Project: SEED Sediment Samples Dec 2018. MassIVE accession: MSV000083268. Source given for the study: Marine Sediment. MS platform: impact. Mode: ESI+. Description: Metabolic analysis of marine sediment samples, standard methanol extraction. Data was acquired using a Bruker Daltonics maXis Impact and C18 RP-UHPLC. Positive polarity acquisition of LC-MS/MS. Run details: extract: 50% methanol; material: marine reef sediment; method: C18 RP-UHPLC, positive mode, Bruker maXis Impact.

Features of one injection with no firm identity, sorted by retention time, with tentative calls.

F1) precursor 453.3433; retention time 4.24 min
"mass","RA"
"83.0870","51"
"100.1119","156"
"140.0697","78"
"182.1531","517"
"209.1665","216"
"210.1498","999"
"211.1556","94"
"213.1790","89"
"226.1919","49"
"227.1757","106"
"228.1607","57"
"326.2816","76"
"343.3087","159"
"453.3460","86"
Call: The ion is C24H45N4O4+.

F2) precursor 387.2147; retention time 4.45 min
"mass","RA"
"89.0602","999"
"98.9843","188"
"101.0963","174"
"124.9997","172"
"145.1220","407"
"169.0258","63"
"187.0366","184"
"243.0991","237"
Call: [M+H]+ of C16H35O8P, probably bis[2-(2-butoxyethoxy)ethyl] hydrogen phosphate, CCCCOCCOCCOP(=O)(O)OCCOCCOCCCC. Likely class: Organic phosphoric acids and derivatives. Confidence 0.70.
Candidates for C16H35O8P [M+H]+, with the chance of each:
bis[2-(2-butoxyethoxy)ethyl] hydrogen phosphate, CCCCOCCOCCOP(=O)(O)OCCOCCOCCCC 0.70
not listed 0.30
Peaks:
243.0991 C8H20O6P+ (*OP(=O)(O)OCCOCCOCCCC)
187.0366 C4H12O6P+
169.0258 C4H10O5P+
145.1220 C8H17O2+ (*CCOCCOCCCC)
124.9997 C2H6O4P+
101.0963 C6H13O+ (*CCOCCCC)
98.9843 H4O4P+
89.0602 C4H9O2+

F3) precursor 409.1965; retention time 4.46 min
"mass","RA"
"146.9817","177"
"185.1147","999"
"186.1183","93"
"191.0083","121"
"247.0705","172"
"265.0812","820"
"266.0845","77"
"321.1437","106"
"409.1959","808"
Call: Tentatively bis[2-(2-butoxyethoxy)ethyl] hydrogen phosphate, CCCCOCCOCCOP(=O)(O)OCCOCCOCCCC (C16H35O8P, [M+Na]+). Likely class: Organic phosphoric acids and derivatives. Confidence 0.69.
Candidates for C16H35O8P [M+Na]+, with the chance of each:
bis[2-(2-butoxyethoxy)ethyl] hydrogen phosphate, CCCCOCCOCCOP(=O)(O)OCCOCCOCCCC 0.69
not listed 0.31
Peaks:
409.1959 C16H35NaO8P+ (precursor)
321.1437 C12H27NaO6P+ (loss of C4H8O2)
265.0812 C8H19NaO6P+
247.0705 C8H17NaO5P+
191.0083 C4H9NaO5P+
185.1147 C8H18NaO3+
146.9817 C2H5NaO4P+

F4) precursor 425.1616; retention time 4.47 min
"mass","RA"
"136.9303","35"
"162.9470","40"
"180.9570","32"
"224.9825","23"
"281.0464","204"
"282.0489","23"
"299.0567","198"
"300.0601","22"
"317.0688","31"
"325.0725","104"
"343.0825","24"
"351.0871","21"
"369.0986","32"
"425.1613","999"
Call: Reads as metal adduct ion. Confidence 0.51.

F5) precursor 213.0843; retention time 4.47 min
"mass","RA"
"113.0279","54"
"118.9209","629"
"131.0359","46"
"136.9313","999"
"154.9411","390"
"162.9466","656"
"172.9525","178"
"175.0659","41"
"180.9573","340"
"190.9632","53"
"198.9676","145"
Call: Reads as inorganic or metal-containing ion. Confidence 0.80.

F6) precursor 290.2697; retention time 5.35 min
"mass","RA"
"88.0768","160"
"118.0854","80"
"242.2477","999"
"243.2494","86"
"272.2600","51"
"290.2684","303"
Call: Best ion formula, uncertain: C16H36NO3+. Confidence 0.50.
Candidates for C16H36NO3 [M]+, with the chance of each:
dodecyl-hydroxy-bis(2-hydroxyethyl)azanium, CCCCCCCCCCCC[N+](O)(CCO)CCO 0.43
not listed 0.57
Peaks:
290.2684 C16H36NO3+ (precursor)
242.2477 C15H32NO+ (loss of CH4O2)
118.0854 C5H12NO2+

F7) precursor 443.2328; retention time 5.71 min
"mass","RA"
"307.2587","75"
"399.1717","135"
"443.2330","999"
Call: Best ion formula, uncertain: C28H31N2O3+.

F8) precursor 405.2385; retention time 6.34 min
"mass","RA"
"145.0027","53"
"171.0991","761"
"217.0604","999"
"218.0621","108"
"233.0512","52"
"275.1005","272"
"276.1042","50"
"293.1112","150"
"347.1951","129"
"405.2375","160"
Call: Ion C18H39NaO6P+, likely [M+Na]+ of C18H39O6P; structure open. Confidence 0.78.
Peaks:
405.2375 C18H39NaO6P+ (precursor)
347.1951 C15H33NaO5P+ (loss of C3H6O)
293.1112 C10H23NaO6P+
275.1005 C10H21NaO5P+
217.0604 C7H15NaO4P+
171.0991 C7H16NaO3+
145.0027 C3H7NaO3P+

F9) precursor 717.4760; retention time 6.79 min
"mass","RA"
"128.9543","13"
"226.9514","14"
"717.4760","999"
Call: Best ion formula, uncertain: C44H66N2O4P+. This scan alone may not settle the call.

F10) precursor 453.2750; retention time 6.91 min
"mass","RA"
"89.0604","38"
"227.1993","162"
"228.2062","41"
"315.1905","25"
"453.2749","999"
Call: Tentatively Repaglinide, CCOc1cc(CC(=O)NC(CC(C)C)c2ccccc2N2CCCCC2)ccc1C(=O)O (C27H36N2O4, [M+H]+). This scan alone may not settle the call. Confidence 0.56.
Candidates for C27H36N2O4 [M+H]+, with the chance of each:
Repaglinide, CCOc1cc(CC(=O)NC(CC(C)C)c2ccccc2N2CCCCC2)ccc1C(=O)O 0.56
not listed 0.44
Peaks:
453.2749 C27H37N2O4+ (precursor)
227.1993 C14H27O2+

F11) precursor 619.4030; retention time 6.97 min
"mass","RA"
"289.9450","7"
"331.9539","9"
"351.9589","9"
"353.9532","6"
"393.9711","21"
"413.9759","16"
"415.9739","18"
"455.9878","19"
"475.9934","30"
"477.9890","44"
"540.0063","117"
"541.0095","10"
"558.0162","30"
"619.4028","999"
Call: Best ion formula, uncertain: C30H60NaO11+.

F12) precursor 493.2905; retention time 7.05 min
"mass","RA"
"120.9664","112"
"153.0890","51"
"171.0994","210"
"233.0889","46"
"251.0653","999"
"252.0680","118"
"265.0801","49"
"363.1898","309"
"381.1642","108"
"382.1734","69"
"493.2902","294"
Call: Ion C22H47NaO8P+, likely [M+Na]+ of C22H47O8P; structure open. Confidence 0.82.
Peaks:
493.2902 C22H47NaO8P+ (precursor)
381.1642 C14H31NaO8P+
363.1898 C15H33NaO6P+
265.0801 C8H19NaO6P+
251.0653 C7H17NaO6P+
171.0994 C7H16NaO3+
153.0890 C7H14NaO2+

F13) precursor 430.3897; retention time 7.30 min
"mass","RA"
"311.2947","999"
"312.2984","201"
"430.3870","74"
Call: Tentatively bis(2-hydroxyethyl)-methyl-(2-octadecanoyloxyethyl)azanium, CCCCCCCCCCCCCCCCCC(=O)OCC[N+](C)(CCO)CCO or a related isomer (C25H52NO4, [M]+). Confidence 0.62.
Candidates, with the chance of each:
bis(2-hydroxyethyl)-methyl-(2-octadecanoyloxyethyl)azanium, CCCCCCCCCCCCCCCCCC(=O)OCC[N+](C)(CCO)CCO as [M]+ 0.62
2-(2-prop-2-enoxyethoxy)ethyl octadecanoate, C=CCOCCOCCOC(=O)CCCCCCCCCCCCCCCCC as [M+NH4]+ 0.04
2-[2-[2-(methylamino)ethoxy]ethoxy]ethyl octadecanoate, CCCCCCCCCCCCCCCCCC(=O)OCCOCCOCCNC as [M+H]+ 0.03
not listed 0.31
Peaks:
430.3870 C25H52NO4+ (precursor)
311.2947 C20H39O2+

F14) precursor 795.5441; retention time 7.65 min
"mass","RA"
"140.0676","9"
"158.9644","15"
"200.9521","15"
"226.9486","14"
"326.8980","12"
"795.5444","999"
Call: Best ion formula, uncertain: C39H80NaO14+. This ion alone may not settle the call.

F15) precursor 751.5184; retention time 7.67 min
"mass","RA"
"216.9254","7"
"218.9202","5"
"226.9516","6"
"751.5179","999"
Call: The ion is C37H76NaO13+. This ion alone may not settle the call.

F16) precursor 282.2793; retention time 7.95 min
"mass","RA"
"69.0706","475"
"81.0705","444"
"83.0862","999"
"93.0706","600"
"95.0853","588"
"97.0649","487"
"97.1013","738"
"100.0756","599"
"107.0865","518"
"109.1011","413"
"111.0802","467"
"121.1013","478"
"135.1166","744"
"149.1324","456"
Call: A weak lead: FA 18:1 amide, C18H35NO, [M+H]+. Confidence 0.51.
Peaks:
149.1324 C11H17+
135.1166 C10H15+
121.1013 C9H13+
111.0802 C7H11O+
109.1011 C8H13+
100.0756 C5H10NO+
97.1013 C7H13+
97.0649 C6H9O+
95.0853 C7H11+
93.0706 C7H9+
83.0862 C6H11+
81.0705 C6H9+
69.0706 C5H9+

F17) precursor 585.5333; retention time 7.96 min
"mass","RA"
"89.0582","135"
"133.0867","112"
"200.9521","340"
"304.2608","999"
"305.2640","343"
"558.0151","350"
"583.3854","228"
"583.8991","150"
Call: The ion is C36H70N2NaO2+. This ion alone may not settle the call. Much of the strong signal is not assigned to this ion.

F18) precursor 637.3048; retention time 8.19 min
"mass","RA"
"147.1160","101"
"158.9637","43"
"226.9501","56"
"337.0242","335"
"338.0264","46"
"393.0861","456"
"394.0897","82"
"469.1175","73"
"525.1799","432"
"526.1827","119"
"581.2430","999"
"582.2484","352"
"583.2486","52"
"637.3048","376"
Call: Best ion formula, uncertain: C33H51O8P2+. Confidence 0.58.
Candidates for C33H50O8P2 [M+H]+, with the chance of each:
CC(C)(C)c1ccc(OP2(=O)OCC3(CO2)COP(=O)(Oc2ccc(C(C)(C)C)cc2C(C)(C)C)OC3)c(C(C)(C)C)c1 0.47
not listed 0.53
Peaks:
637.3048 C33H51O8P2+ (precursor)
581.2430 C29H43O8P2+ (loss of C4H8)
525.1799 C25H35O8P2+
469.1175 C21H27O8P2+
393.0861 C15H23O8P2+
337.0242 C11H15O8P2+
147.1160 C11H15+

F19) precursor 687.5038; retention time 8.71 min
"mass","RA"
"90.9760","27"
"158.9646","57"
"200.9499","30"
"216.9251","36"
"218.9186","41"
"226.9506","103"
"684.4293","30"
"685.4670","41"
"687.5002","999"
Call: Reads as inorganic or metal-containing ion. Confidence 0.80.

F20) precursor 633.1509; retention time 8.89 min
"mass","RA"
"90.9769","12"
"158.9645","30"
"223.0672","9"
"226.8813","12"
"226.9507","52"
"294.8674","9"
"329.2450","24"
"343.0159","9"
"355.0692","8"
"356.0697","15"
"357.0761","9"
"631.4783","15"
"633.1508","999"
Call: Best ion formula, uncertain: C33H31Cl2N4O3S+. This scan alone may not settle the call.

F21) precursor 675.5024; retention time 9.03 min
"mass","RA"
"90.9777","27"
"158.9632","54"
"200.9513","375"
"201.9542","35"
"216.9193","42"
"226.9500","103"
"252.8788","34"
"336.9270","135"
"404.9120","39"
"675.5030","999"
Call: Reads as inorganic or metal-containing ion. Confidence 0.80.

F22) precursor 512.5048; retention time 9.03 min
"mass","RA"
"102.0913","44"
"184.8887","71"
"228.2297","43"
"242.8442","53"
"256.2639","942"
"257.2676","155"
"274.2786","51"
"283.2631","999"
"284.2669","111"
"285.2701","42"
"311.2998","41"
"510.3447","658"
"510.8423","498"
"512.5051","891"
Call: The ion is C32H66NO3+. This scan alone may not settle the call. Confidence 0.96.
Peaks:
512.5051 C32H66NO3+ (precursor)
283.2631 C18H35O2+
256.2639 C16H34NO+
102.0913 C5H12NO+

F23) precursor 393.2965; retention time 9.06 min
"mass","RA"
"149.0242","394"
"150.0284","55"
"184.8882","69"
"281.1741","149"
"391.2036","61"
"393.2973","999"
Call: The ion is C22H42NaO4+. This scan alone may not settle the call.

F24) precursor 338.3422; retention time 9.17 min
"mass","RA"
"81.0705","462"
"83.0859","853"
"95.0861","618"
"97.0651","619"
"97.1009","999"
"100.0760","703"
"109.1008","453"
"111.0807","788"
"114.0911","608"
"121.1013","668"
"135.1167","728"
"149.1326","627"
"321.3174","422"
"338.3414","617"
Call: Ion C22H44NO+, likely [M+H]+ of C22H43NO; structure open. Likely class: Fatty Acyls. Confidence 0.96.
Peaks:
338.3414 C22H44NO+ (precursor)
149.1326 C11H17+
135.1167 C10H15+
121.1013 C9H13+
114.0911 C6H12NO+
111.0807 C7H11O+
109.1008 C8H13+
100.0760 C5H10NO+
97.1009 C7H13+
97.0651 C6H9O+
95.0861 C7H11+
83.0859 C6H11+
81.0705 C6H9+

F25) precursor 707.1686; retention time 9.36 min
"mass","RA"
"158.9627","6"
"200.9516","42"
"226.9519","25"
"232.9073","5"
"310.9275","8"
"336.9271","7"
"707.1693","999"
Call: Reads as siloxane background ion. This scan alone may not settle the call. Confidence 0.93.

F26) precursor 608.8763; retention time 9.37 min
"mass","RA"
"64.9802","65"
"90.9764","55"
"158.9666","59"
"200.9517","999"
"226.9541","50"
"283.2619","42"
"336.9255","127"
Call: Reads as inorganic or metal-containing ion. Confidence 0.80.

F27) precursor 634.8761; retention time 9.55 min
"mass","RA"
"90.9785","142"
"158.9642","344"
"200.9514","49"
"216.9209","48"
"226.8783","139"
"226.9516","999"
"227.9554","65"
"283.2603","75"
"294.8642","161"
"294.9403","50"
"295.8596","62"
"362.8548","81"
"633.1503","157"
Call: Reads as inorganic or metal-containing ion. Confidence 0.80.

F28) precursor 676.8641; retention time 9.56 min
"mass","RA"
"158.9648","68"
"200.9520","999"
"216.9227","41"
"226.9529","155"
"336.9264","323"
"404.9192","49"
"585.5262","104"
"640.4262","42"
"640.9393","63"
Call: Reads as inorganic or metal-containing ion. Confidence 0.80.

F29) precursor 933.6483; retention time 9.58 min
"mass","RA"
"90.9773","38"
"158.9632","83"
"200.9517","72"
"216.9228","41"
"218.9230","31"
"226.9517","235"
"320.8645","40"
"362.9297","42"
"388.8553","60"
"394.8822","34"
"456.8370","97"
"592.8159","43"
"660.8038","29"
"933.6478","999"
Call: Best ion formula, uncertain: C48H94NaO15+. This ion alone may not settle the call.
